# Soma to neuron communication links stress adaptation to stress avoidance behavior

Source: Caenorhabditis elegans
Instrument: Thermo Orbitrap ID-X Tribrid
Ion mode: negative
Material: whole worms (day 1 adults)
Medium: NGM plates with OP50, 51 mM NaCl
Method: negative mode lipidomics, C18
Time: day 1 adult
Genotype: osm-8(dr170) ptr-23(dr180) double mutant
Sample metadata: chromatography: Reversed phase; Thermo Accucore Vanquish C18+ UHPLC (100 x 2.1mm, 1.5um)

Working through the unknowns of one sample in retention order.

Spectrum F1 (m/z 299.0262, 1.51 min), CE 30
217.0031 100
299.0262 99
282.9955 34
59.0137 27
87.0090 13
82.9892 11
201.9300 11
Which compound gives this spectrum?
Unassigned. The spectrum may be mixed.

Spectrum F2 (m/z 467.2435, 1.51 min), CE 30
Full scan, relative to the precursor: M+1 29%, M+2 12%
59.0137 100 C2H3O2-
87.0087 15 C3H3O3-
165.8106 9
Identity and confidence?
Best ion formula, uncertain: C28H35O6-.
Chance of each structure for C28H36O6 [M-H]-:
- 0.08 CC(=O)OC1CC2C(C)(C)C(=O)C=CC2(C)C2CCC3(C)C(=CCC3C3=CC(O)OC3=O)C12C
- 0.03 CC(=O)OC1CC2C(C)(C)C(=O)C=CC2(C)C2CCC3(C)C(=CCC3C3=CC(=O)OC3O)C12C
- 0.89 not listed

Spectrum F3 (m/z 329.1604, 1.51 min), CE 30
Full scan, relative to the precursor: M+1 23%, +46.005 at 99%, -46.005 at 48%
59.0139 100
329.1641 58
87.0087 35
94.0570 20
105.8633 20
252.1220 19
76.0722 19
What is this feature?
Tentative formulas, best first: C16H25O7- 0.66. Under C16H25O7-: fragments: 87.0087 C3H3O3-, 59.0139 C2H3O2-.

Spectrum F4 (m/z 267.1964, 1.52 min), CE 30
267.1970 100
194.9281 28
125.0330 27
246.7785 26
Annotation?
Ion formula C16H27O3-; adduct and structure open. This ion alone may not settle the call. The spectrum may be mixed.

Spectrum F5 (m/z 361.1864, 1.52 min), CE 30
59.0138 100 C2H3O2-
301.0247 24
110.1114 13
232.0496 12
107.0885 12
Identity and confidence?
Best ion formula, uncertain: C17H29O8-. The spectrum may be mixed.

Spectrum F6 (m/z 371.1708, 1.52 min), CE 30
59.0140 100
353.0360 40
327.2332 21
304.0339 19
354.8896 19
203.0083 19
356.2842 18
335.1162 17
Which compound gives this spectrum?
Best ion formula, uncertain: C18H27O8-. A better scan would help confirm this. Some main peaks are unassigned, so the spectrum may be mixed. The spectrum may be mixed.

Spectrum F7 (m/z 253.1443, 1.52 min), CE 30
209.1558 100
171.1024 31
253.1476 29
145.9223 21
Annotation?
Ion C14H21O4-, likely [M-H]- of C14H22O4; structure open. The spectrum may be mixed.

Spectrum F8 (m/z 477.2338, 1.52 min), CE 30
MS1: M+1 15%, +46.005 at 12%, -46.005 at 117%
59.0138 100 C2H3O2-
57.0346 37 C3H5O-
97.0659 30 C6H9O-
155.9728 28
113.0600 27 C6H9O2-
60.9961 26
What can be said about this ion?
Best ion formula, uncertain: C22H37O11-.

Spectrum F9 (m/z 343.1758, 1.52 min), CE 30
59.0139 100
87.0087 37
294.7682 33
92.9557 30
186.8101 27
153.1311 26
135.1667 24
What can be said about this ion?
Best ion formula, uncertain: C17H27O7-. Some main peaks are unassigned, so the spectrum may be mixed. The spectrum may be mixed.

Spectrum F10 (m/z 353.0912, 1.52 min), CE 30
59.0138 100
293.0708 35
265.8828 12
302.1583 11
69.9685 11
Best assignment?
Precursor loses C2H4O2 to 293.0708. Tentative formulas, best first: C13H21O9S- 0.66; C13H23O7P2- 0.10. Under C13H21O9S-: assigned ions: 293.0708 C11H17O7S-, 59.0138 C2H3O2-. The spectrum may be mixed.

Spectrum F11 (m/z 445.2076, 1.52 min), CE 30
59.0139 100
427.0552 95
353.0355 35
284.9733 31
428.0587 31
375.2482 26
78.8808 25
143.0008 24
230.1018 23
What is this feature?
Likely metal adduct ion. The spectrum may be mixed.

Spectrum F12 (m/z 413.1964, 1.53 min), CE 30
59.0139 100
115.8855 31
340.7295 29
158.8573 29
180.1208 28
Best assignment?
Best ion formula, uncertain: C24H29O6-. A better scan would help confirm this. Some main peaks are unassigned, so the spectrum may be mixed. The spectrum may be mixed.

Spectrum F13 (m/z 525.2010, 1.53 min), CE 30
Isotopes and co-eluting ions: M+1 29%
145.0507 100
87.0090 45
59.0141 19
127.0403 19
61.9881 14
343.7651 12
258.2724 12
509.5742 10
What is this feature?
Unknown.

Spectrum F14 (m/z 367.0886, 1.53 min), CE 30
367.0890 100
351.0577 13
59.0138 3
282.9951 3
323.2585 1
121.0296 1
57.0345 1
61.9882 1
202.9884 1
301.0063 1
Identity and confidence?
Tentative formulas, best first: C17H20ClN2O3S- 0.21; C14H15N4O8- 0.17.

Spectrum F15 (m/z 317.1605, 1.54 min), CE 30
59.0139 100 C2H3O2-
217.0731 70
99.0452 49 C5H7O2-
317.1627 35 C15H25O7- (precursor)
87.0086 28 C3H3O3-
235.9743 24
234.9754 19
113.0605 16 C6H9O2-
102.9979 16
57.0344 15 C3H5O-
Best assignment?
Best ion formula, uncertain: C15H25O7-. The spectrum may be mixed.

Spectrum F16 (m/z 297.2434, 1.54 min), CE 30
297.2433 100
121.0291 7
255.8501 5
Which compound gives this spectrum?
Best ion formula, uncertain: C18H33O3-. A better scan would help confirm this. The spectrum may be mixed.

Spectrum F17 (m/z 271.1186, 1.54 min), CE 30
271.1199 100 C13H19O6- (precursor)
87.0084 59 C3H3O3-
59.0137 50 C2H3O2-
110.9496 35
Annotation?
Best ion formula, uncertain: C13H19O6-. The spectrum may be mixed.

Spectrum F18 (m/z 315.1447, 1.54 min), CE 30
59.0137 100 C2H3O2-
91.0220 67
71.0502 31 C4H7O-
315.1463 21 C15H23O7- (precursor)
87.0086 20 C3H3O3-
271.2069 17
97.0658 15 C6H9O-
143.0708 14 C7H11O3-
210.2441 14
93.0188 13 C2H5O4-
Annotation?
Best ion formula, uncertain: C15H23O7-. A better scan would help confirm this. The spectrum may be mixed.

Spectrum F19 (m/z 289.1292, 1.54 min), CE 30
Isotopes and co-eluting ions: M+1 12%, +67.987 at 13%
59.0138 100 C2H3O2-
57.0346 27 C3H5O-
289.1286 24 C13H21O7- (precursor)
87.0094 20 C3H3O3-
163.0323 17
72.1020 16
181.8444 16
95.0501 16 C6H7O-
138.1127 16
85.9239 15
What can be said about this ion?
Best ion formula, uncertain: C13H21O7-.

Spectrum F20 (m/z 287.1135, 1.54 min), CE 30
59.0139 100 C2H3O2-
287.1143 22 C13H19O7- (precursor)
87.0095 16 C3H3O3-
72.0919 11
55.0165 10
Which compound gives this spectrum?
Ion C13H19O7-, likely [M-H]- of C13H20O7; structure open. The spectrum may be mixed.

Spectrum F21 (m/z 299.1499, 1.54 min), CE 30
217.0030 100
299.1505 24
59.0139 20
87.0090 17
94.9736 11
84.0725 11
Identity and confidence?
Ion formula C15H23O6-; adduct and structure open. This ion alone may not settle the call. The spectrum may be mixed.

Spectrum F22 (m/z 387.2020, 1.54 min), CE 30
59.0137 100 C2H3O2-
141.0167 28
87.0083 28 C3H3O3-
143.0724 24 C7H11O3-
264.9445 20
326.3585 19
269.9149 18
309.9466 18
Annotation?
Best ion formula, uncertain: C19H31O8-. A better scan would help confirm this. The spectrum may be mixed.

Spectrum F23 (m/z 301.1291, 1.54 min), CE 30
59.0139 100 C2H3O2-
87.0085 49 C3H3O3-
87.0455 29 C4H7O2-
301.1313 28 C14H21O7- (precursor)
219.1841 25
92.9615 24
What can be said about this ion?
Best ion formula, uncertain: C14H21O7-. The spectrum may be mixed.

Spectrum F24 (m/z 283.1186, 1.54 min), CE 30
83.0500 100 C5H7O-
201.0269 76
59.0133 74 C2H3O2-
81.0343 62 C5H5O-
214.1151 61
240.9411 56
What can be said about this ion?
Best ion formula, uncertain: C14H19O6-. A better scan would help confirm this. The spectrum may be mixed.

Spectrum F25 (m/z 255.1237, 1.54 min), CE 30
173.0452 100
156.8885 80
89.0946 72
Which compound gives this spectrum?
Ion formula C13H19O5-; adduct and structure open. A better scan would help confirm this. The spectrum may be mixed.

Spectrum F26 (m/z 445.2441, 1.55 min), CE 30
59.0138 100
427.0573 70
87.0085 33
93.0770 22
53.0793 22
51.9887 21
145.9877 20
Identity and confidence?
Best ion formula, uncertain: C22H37O9-. This ion alone may not settle the call. Some main peaks are unassigned, so the spectrum may be mixed. The spectrum may be mixed.

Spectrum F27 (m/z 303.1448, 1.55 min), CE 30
59.0139 100 C2H3O2-
87.0087 47 C3H3O3-
303.1455 41 C14H23O7- (precursor)
284.9762 24
Best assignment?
Ion formula C14H23O7-; adduct and structure open. A better scan would help confirm this. The spectrum may be mixed.

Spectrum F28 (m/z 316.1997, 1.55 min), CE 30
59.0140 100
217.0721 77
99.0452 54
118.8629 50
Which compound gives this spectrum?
Ion formula C20H27O3-; adduct and structure open. The selected precursor is its M+1 isotope peak. The spectrum may be mixed.

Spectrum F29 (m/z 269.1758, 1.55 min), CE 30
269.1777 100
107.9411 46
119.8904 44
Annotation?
Ion formula C15H25O4-; adduct and structure open. A better scan would help confirm this. The spectrum may be mixed.

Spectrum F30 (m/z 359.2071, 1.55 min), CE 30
59.0138 100 C2H3O2-
299.0294 14
333.0028 9
61.0359 8
139.8629 7
What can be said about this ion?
Best ion formula, uncertain: C18H31O7-. The spectrum may be mixed.

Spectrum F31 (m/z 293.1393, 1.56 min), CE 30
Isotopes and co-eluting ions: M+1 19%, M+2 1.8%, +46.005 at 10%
293.1397 100 C16H21O5- (precursor)
59.0138 14 C2H3O2-
233.1034 9
191.0714 5 C11H11O3-
163.0037 4
193.1598 3 C13H21O- (C3O4 lost)
237.0769 3 C12H13O5- (C4H8 lost)
249.1832 3
275.2005 2
193.0869 2 C11H13O3-
What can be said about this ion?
Ion C16H21O5-, likely [M-H]- of C16H22O5; structure open.

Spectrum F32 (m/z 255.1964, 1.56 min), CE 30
255.1963 100 C15H27O3- (precursor)
87.0087 12 C3H3O3-
173.0441 8
Annotation?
Best ion formula, uncertain: C15H27O3-. The spectrum may be mixed.

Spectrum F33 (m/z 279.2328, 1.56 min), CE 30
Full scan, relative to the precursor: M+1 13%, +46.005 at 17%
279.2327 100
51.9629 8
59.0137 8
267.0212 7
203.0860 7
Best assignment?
Ion formula C18H31O2-; adduct and structure open. This ion alone may not settle the call.

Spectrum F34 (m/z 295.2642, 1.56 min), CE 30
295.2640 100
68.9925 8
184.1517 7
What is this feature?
Best ion formula, uncertain: C19H35O2-. A better scan would help confirm this. The spectrum may be mixed.
